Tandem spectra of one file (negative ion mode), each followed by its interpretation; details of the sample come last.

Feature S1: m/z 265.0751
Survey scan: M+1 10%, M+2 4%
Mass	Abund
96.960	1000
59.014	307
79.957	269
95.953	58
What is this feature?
Best ion formula, uncertain: C10H17O6S-. Eluted at 93 s. Collision energy 77.
Peak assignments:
  59.014: C2H3O2-
  96.960: HO4S-

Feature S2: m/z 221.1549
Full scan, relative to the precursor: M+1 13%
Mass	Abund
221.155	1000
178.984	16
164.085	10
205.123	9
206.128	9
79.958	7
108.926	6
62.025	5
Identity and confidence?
Composition C14H21O2-; not identified further. May be an in-source fragment. Eluted at 93 s. Collision energy 77.

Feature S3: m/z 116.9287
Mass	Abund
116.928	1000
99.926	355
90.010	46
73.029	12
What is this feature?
Likely inorganic or metal-containing ion. Eluted at 94 s. Collision energy 77.

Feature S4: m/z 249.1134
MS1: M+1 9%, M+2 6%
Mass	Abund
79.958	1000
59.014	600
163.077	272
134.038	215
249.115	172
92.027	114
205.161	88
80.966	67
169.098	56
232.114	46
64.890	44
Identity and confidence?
Likely formula C14H18O4 ([M-H]-, ion C14H17O4-). Eluted at 95 s. Collision energy 77.
Peak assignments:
  59.014: C2H3O2-
  92.027: C6H4O-•
  134.038: C8H6O2-•
  163.077: C10H11O2-
  249.115: precursor

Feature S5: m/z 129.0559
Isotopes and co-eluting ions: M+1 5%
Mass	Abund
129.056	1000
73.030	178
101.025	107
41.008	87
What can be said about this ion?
Likely formula C6H10O3 ([M-H]-, ion C6H9O3-). Eluted at 99 s. Collision energy 77.
Ranked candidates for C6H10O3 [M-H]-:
  3,3a,5,6-tetrahydro-2H-furo[3,2-b]furan-6a-ol, OC12CCOC1CCO2, p=0.08
  2,3-dihydroxy-4-methylcyclopentan-1-one, CC1CC(=O)C(O)C1O, p=0.04
  none of these, p=0.88
Peak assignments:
  73.030: C3H5O2-
  101.025: C4H5O3-
  129.056: precursor

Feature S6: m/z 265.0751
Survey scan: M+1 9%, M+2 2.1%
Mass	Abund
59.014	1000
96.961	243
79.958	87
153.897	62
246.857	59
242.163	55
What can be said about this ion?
Likely formula C10H18O6S ([M-H]-, ion C10H17O6S-). A better scan would help confirm this. Eluted at 100 s. Collision energy 77.
Peak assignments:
  59.014: C2H3O2-
  96.961: HO4S-

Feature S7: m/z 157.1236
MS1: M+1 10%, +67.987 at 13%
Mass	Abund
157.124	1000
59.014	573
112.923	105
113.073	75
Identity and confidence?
Likely formula C9H18O2 ([M-H]-, ion C9H17O2-). Eluted at 101 s. Collision energy 77.
Ranked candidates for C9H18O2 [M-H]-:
  Heptyl acetate, CCCCCCCOC(C)=O, p=0.15
  none of these, p=0.85
Peak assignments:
  59.014: C2H3O2-
  157.124: precursor

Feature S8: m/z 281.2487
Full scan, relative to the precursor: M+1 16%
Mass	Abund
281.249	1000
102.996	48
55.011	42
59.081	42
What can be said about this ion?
Composition C18H33O2-; not identified further. May be an in-source fragment. Eluted at 101 s. Collision energy 77.

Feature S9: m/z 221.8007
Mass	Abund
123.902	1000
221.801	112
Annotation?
Likely inorganic or metal-containing ion. Eluted at 102 s. Collision energy 77.

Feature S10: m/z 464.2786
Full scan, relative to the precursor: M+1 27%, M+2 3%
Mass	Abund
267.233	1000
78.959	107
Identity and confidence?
Tentatively the lipid LPE 17:1 (C22H44NO7P, [M-H]-). Eluted at 102 s. Collision energy 77.
Peak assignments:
  78.959: O3P-
  267.233: C17H31O2-

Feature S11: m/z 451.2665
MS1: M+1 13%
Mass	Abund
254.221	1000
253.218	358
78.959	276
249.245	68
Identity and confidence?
Composition C21H41NO7P-; not identified further. What was isolated is the M+1 isotope of that ion. Eluted at 103 s. Collision energy 77.

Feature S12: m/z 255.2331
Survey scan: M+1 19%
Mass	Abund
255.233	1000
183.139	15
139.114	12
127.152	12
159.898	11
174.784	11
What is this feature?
Best ion formula, uncertain: C16H31O2-. May be an in-source fragment. Eluted at 103 s. Collision energy 77.

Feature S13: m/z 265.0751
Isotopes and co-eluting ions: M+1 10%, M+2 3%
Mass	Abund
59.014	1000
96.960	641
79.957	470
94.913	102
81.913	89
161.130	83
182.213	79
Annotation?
Best ion formula, uncertain: C10H17O6S-. A better scan would help confirm this. Eluted at 104 s. Collision energy 77.
Peak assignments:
  59.014: C2H3O2-
  96.960: HO4S-

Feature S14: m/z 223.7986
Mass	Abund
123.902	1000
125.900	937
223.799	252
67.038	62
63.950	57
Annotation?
Likely inorganic or metal-containing ion. Eluted at 105 s. Collision energy 77.

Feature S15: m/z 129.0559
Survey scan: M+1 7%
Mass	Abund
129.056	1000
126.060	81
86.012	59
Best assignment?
Composition C6H9O3-; not identified further. A better scan would help confirm this. Eluted at 106 s. Collision energy 77.

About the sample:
MS platform: Thermo Orbitrap Exploris 240
Run type: pooled QC
Sample: material: Bacterial cells
Study: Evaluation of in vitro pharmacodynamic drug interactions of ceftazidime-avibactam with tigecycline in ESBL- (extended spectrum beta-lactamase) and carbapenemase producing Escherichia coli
